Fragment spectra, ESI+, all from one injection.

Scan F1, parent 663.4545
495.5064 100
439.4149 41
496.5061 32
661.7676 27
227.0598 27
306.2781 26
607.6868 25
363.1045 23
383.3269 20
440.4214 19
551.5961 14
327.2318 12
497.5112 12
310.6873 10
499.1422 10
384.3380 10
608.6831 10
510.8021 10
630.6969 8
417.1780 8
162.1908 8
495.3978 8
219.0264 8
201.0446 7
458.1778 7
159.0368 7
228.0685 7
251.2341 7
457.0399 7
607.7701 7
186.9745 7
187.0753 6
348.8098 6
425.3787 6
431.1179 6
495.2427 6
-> The ion is C42H64O4P+. A better scan would help confirm this. Elutes at 729 s.

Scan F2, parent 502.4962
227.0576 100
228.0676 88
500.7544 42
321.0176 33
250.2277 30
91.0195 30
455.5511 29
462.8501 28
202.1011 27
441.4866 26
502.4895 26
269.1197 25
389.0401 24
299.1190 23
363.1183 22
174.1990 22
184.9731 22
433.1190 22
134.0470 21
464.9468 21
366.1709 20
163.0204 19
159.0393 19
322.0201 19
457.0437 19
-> Ion formula probably C32H65NNaO+. Another ion of the same compound would help confirm this. Elutes at 735 s.

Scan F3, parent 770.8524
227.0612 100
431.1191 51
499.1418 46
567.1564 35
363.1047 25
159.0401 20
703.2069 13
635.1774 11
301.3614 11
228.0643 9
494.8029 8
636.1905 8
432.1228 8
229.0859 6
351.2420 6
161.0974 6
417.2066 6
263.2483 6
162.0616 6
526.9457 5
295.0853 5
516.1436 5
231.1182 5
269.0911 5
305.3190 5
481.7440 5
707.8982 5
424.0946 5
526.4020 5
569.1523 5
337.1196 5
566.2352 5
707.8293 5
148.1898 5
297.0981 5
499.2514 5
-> Probably not a sample metabolite as such: salt cluster ion, C11H7O18F6Na10+. A better scan would help confirm this. Estimated probability 0.88. Elutes at 744 s.

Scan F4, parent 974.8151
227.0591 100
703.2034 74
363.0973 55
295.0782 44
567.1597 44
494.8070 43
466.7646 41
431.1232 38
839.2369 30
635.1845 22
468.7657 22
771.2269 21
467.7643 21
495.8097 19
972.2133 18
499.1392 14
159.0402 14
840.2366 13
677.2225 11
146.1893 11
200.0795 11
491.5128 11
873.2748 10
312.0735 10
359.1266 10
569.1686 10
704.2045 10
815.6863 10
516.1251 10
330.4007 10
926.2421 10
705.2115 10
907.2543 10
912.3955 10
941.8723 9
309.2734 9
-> Ion formula probably C63H108NO6+. Some main peaks are unassigned, so the spectrum may be mixed. Elutes at 746 s.

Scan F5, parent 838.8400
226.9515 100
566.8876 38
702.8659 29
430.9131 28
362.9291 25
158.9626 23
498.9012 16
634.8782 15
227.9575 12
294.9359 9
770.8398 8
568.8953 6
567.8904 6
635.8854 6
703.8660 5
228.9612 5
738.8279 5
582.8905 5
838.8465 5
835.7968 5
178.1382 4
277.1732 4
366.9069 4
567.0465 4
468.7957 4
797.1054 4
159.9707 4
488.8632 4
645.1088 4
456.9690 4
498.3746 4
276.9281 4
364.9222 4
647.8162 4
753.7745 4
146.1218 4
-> Probably not a sample metabolite as such: salt cluster ion, C12H8O20F6Na11+. Estimated probability 0.77. Elutes at 751 s.

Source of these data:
Organism: Cyanobacteria
MS platform: maXis
Preparation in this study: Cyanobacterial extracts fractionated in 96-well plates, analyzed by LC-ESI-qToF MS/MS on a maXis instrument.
Sample: method: LC-ESI-qToF MS/MS, maXis
Title: Cyanobacteria
